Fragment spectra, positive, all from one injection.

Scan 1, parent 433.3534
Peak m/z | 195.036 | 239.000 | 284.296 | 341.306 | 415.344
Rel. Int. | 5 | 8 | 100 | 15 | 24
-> Ion formula C24H49O6+; adduct and structure open. This scan alone may not settle the call. Much of the strong signal is not assigned to this ion. RT = 3.4 min

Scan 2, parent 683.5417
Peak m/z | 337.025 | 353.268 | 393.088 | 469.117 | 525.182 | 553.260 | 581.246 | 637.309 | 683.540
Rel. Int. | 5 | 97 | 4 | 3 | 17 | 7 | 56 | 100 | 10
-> Tentative composition C38H76NaO8+. This scan alone may not settle the call. Much of the strong signal is not assigned to this ion. RT = 2.7 min

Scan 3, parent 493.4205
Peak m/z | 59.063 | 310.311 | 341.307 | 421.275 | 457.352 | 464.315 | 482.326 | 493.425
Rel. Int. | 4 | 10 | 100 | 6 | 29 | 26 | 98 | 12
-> Ion formula C26H57N2O6+; adduct and structure open. This ion alone may not settle the call. Much of the strong signal is not assigned to this ion. RT = 2.5 min

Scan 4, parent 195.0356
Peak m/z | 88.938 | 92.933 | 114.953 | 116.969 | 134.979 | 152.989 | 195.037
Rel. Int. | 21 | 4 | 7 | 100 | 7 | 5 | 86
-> Likely inorganic or metal-containing ion. RT = 2.8 min

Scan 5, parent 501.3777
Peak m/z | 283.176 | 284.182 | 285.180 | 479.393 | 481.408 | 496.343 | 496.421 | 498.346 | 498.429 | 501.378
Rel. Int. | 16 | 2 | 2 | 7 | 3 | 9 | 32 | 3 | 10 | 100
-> Ion formula C26H54NaO7+; adduct and structure open. This ion alone may not settle the call. RT = 2.5 min

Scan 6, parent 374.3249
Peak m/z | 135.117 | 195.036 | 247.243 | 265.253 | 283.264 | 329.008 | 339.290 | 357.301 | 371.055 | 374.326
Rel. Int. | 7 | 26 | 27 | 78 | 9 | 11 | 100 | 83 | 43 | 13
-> Probably MG 18:1, C21H40O4, as [M+NH4]+. RT = 2.8 min.
Fragment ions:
  135.117 = C10H15+
  247.243 = C18H31+
  265.253 = C18H33O+
  283.264 = C18H35O2+ (C3H9NO2 lost)
  339.290 = C21H39O3+ (H2O + NH3 lost)
  357.301 = C21H41O4+ (NH3 lost)
  374.326 = C21H44NO4+ (precursor)

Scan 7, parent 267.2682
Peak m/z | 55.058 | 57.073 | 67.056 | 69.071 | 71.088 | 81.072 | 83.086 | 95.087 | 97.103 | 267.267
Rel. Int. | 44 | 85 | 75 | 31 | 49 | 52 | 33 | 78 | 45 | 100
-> Tentative composition C18H35O+. This spectrum alone may not be enough to confirm it. Much of the strong signal is not assigned to this ion. RT = 3.6 min

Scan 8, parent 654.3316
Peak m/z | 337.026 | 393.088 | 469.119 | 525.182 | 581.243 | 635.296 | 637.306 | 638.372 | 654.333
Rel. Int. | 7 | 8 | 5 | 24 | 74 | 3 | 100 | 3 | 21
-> Tentatively CC(C)(C)c1ccc(OP2(=O)OCC3(CO2)COP(=O)(Oc2ccc(C(C)(C)C)cc2C(C)(C)C)OC3)c(C(C)(C)C)c1 (C33H50O8P2, [M+NH4]+). RT = 2.6 min.
Fragment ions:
  393.088 = C15H23O8P2+
  469.119 = C21H27O8P2+
  525.182 = C25H35O8P2+
  581.243 = C29H43O8P2+ (C4H11N lost)
  637.306 = C33H51O8P2+ (NH3 lost)
  654.333 = C33H54NO8P2+ (precursor)
Candidates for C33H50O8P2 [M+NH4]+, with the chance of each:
  CC(C)(C)c1ccc(OP2(=O)OCC3(CO2)COP(=O)(Oc2ccc(C(C)(C)C)cc2C(C)(C)C)OC3)c(C(C)(C)C)c1 0.63
  not listed 0.37

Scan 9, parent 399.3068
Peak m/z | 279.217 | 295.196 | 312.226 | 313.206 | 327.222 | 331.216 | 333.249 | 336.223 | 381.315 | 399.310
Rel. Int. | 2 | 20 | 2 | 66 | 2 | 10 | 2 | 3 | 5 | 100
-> Tentative composition C21H44NaO5+. This ion alone may not settle the call. RT = 2.2 min

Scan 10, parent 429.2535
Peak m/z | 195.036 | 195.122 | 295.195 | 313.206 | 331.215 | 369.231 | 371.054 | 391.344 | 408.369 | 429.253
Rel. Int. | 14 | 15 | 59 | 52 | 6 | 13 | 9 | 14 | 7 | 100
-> Losses from the precursor: C2H4O2 to 369.231. Formula candidates: C20H37N4O4S+ (69% of fragment height). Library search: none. RT = 2.6 min

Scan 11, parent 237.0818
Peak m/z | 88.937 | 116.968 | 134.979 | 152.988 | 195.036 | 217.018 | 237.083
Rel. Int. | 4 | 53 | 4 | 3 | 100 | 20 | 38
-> Reads as calcium adduct ion (CaC8H21O3S+). RT = 3.0 min

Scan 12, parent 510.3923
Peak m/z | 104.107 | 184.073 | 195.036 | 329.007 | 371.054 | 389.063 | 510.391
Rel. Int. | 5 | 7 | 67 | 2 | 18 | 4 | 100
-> Tentative composition C26H57NO6P+. RT = 2.8 min

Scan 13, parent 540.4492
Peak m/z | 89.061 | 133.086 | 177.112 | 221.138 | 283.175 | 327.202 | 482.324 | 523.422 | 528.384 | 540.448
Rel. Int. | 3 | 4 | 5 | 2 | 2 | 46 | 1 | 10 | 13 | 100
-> C28H62NO8+; most likely C28H58O8 as [M+NH4]+. No structure assigned. RT = 2.4 min.
Fragment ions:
  283.175 = C12H27O7+
  327.202 = C14H31O8+
  523.422 = C28H59O8+ (NH3 lost)
  540.448 = C28H62NO8+ (precursor)
Candidates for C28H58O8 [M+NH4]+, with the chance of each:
  CCCCCCCCCCCCCCOCCOCCOCCOCCOCCOCCOCCO 0.26
  CCCCCCCCCCCCC(C)OCCOCCOCCOCCOCCOCCOCCO (in silico) 0.06
  not listed 0.68

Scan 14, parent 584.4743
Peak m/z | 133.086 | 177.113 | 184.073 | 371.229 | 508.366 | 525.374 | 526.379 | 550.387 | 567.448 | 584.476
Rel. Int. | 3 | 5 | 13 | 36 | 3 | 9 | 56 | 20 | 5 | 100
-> Ion formula C30H66NO9+; adduct and structure open. RT = 2.4 min

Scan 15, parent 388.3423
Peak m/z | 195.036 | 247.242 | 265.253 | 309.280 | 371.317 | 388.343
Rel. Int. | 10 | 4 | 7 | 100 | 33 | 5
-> [M+NH4]+ of C22H42O4; a weak lead is 2-(2-hydroxyethoxy)ethyl (Z)-octadec-9-enoate, CCCCCCCCC=CCCCCCCCC(=O)OCCOCCO or something close to it. RT = 3.5 min.
Fragment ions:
  309.280 = C20H37O2+ (C2H9NO2 lost)
  371.317 = C22H43O4+ (NH3 lost)
  388.343 = C22H46NO4+ (precursor)
Candidates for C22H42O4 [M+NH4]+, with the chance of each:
  2-(2-hydroxyethoxy)ethyl (Z)-octadec-9-enoate, CCCCCCCCC=CCCCCCCCC(=O)OCCOCCO 0.57
  not listed 0.43

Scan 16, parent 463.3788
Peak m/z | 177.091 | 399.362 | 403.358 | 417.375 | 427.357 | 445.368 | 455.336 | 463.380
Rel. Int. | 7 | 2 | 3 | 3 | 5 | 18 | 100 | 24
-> Tentative composition C29H51O4+. Much of the strong signal is not assigned to this ion. RT = 3.3 min

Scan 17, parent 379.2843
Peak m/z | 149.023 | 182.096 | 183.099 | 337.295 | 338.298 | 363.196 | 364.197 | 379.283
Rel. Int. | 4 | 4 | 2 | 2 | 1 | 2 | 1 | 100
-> Ion formula C21H40NaO4+; adduct and structure open. This ion alone may not settle the call. RT = 2.8 min

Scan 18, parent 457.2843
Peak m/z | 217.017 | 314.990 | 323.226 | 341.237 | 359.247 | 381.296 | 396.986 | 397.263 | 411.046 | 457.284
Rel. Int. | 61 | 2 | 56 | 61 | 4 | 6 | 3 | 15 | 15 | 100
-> Losses from the precursor: C2H4O2 to 397.263. Formula candidates: C30H37N2O2+ (76% of fragment height). If right, neutral C30H36N2O2, [M+H]+. Assuming C30H37N2O2+: fragments: 397.263 C28H33N2+, 359.247 C25H31N2+. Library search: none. RT = 3.5 min

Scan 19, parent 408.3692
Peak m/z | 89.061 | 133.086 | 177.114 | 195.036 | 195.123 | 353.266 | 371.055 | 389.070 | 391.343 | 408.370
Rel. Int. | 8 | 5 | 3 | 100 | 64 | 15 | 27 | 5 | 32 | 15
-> C22H50NO5+; most likely C22H46O5 as [M+NH4]+. No structure assigned. Much of the strong signal is not assigned to this ion. RT = 2.6 min

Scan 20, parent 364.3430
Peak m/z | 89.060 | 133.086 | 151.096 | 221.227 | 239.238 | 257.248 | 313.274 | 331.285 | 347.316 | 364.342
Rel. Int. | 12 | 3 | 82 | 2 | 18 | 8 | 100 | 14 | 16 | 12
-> Tentative composition C20H46NO4+. This spectrum alone may not be enough to confirm it. Much of the strong signal is not assigned to this ion. RT = 2.7 min

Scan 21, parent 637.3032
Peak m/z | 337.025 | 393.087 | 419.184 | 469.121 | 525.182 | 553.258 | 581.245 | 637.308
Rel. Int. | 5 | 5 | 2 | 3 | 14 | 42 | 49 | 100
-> Tentative composition C33H51O8P2+. This ion alone may not settle the call. RT = 2.7 min.
Fragment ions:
  393.087 = C15H23O8P2+
  469.121 = C21H27O8P2+
  525.182 = C25H35O8P2+
  581.245 = C29H43O8P2+ (C4H8 lost)
  637.308 = C33H51O8P2+ (precursor)

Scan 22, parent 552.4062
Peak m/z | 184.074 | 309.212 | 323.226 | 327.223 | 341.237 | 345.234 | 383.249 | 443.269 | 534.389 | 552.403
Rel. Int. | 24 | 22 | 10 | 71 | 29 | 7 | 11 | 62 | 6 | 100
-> Tentative composition C28H59NO7P+. This scan alone may not settle the call. RT = 3.2 min

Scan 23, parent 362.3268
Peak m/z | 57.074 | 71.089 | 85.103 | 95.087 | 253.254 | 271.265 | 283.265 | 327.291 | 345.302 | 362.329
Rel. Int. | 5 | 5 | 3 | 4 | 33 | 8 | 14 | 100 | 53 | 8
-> Probably MG 17:0, C20H40O4, as [M+NH4]+. RT = 3.1 min.
Fragment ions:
  253.254 = C17H33O+
  271.265 = C17H35O2+ (C3H9NO2 lost)
  283.265 = C18H35O2+ (C2H9NO2 lost)
  327.291 = C20H39O3+ (H2O + NH3 lost)
  345.302 = C20H41O4+ (NH3 lost)
  362.329 = C20H44NO4+ (precursor)

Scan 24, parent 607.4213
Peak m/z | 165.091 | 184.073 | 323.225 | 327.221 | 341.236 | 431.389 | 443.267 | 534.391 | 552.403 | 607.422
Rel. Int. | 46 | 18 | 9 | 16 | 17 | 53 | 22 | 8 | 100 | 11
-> Tentative composition C35H59O8+. RT = 3.2 min.
Fragment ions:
  165.091 = C10H13O2+
  184.073 = C9H12O4+•
  431.389 = C29H51O2+
  443.267 = C23H39O8+
  552.403 = C32H56O7+•
  607.422 = C35H59O8+ (precursor)

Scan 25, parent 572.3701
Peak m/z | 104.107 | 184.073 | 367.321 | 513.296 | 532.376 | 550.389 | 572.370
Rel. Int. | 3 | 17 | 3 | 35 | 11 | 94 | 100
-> Ion formula C28H56NNaO7P+; adduct and structure open. RT = 2.5 min

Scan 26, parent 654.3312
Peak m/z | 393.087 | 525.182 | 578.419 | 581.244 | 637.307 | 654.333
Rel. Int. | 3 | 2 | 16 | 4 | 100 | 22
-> Tentative composition C33H54NO8P2+. This spectrum alone may not be enough to confirm it. RT = 3.4 min.
Fragment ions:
  581.244 = C29H43O8P2+ (C4H11N lost)
  637.307 = C33H51O8P2+ (NH3 lost)
  654.333 = C33H54NO8P2+ (precursor)
Candidates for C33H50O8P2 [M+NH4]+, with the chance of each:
  CC(C)(C)c1ccc(OP2(=O)OCC3(CO2)COP(=O)(Oc2ccc(C(C)(C)C)cc2C(C)(C)C)OC3)c(C(C)(C)C)c1 0.25
  not listed 0.75

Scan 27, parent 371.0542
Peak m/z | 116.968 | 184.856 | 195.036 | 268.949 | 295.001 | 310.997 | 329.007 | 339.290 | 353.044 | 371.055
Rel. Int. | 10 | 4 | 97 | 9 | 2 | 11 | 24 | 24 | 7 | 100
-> Likely metal adduct ion. This scan alone may not settle the call. RT = 2.8 min

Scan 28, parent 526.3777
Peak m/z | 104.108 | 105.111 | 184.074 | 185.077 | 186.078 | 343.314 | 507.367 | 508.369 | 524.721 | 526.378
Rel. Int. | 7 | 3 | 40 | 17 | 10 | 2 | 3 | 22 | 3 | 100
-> Losses from the precursor: H2O to 508.369. Low-mass fragments fit 104.108 C5H14NO+. Commonly read as 104.108 (choline), though other structures fit. No confident formula. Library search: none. RT = 2.3 min

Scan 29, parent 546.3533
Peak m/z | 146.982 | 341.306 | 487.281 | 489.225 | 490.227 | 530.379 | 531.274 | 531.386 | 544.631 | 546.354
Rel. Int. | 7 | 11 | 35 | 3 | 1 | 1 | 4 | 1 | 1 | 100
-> Probably LPC 18:0, C26H54NO7P, as [M+Na]+. RT = 2.2 min.
Fragment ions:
  146.982 = C2H5NaO4P+
  341.306 = C21H41O3+
  487.281 = C23H45NaO7P+ (C3H9N lost)
  546.354 = C26H54NNaO7P+ (precursor)

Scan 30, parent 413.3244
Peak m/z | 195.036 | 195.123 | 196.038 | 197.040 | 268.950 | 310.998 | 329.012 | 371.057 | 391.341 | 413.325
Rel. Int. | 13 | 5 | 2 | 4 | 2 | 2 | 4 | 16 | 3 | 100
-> Tentative composition C22H46NaO5+. This ion alone may not settle the call. RT = 2.6 min

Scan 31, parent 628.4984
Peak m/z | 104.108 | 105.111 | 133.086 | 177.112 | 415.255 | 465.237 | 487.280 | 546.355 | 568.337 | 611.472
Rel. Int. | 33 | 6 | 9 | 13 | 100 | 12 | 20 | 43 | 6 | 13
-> Losses from the precursor: NH3 to 611.472. Low-mass fragments fit 104.108 C5H14NO+. Commonly read as 104.108 (choline), though other structures fit. No confident formula. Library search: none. RT = 2.3 min

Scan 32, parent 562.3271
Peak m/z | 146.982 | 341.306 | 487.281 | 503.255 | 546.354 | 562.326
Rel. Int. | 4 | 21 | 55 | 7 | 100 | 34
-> Ion formula C26H54KNO7P+; adduct and structure open. This ion alone may not settle the call. RT = 2.2 min

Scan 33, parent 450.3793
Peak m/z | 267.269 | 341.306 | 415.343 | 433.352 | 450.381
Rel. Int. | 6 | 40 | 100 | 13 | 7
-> [M+NH4]+ of C24H48O6; a weak lead is 3-(2,3-Dihydroxypropoxy)-2-hydroxypropyl stearate, CCCCCCCCCCCCCCCCCC(=O)OCC(O)COCC(O)CO or something close to it. Class: Glycerolipids. RT = 3.3 min.
Fragment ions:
  341.306 = C21H41O3+
  415.343 = C24H47O5+ (H2O + NH3 lost)
  433.352 = C24H49O6+ (NH3 lost)
  450.381 = C24H52NO6+ (precursor)
Candidates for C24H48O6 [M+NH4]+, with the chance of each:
  3-(2,3-Dihydroxypropoxy)-2-hydroxypropyl stearate, CCCCCCCCCCCCCCCCCC(=O)OCC(O)COCC(O)CO 0.65
  CC(C)CCCCCCCCCCCCCCC(=O)OCC(O)COCC(O)CO 0.09
  CCCCCCCCCCCCCCCCCC(=O)OC(CO)COCC(O)CO 0.04
  [2-(2,3-dihydroxypropoxy)-3-hydroxypropyl] octadecanoate, CCCCCCCCCCCCCCCCCC(=O)OCC(CO)OCC(O)CO 0.04
  not listed 0.18

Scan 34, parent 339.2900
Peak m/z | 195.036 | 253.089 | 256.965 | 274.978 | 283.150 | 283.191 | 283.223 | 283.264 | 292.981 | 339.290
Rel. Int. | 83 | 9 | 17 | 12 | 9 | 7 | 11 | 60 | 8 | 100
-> Tentative composition C21H39O3+. Possibly formed in the source. RT = 3.1 min

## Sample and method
Species: Mus musculus
Method: QTOF positive mode
Material: plasma
Time: 10.1 months of age
Treatment: Mediterranean diet (maternal)
Title: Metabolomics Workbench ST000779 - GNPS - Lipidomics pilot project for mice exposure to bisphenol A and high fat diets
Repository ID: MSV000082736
